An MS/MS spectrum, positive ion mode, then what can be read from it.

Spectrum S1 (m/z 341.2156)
strong (>30%): 110.0711 [C5H8N3+] 111.0694 129.1028 [C6H13N2O+] 147.1131 [C6H15N2O2+]
medium (5-30%): 82.0696 83.0623 [C4H7N2+] 102.0556 [C4H8NO2+] 120.0801 [C8H10N+] 150.0645 [C7H8N3O+] 151.0808 151.0974 226.1486 240.1288 244.1644 [C11H22N3O3+ (loss of C5H7NO)]
Call: Ion formula probably C16H29N4O4+. This spectrum alone may not be enough to confirm it. Estimated probability 0.57. Retention 3.4 min.
Candidates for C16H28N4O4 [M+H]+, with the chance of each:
- prolylprolyllysine, NCCCCC(NC(=O)C1CCCN1C(=O)C1CCCN1)C(=O)O 0.14
- other 0.86

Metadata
Source given for the study: environmental samples
Mass spectrometer: maXis
Preparation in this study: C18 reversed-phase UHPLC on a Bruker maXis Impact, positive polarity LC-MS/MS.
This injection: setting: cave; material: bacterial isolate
Dataset: Cave Bacteria Metabolic Profiling
MassIVE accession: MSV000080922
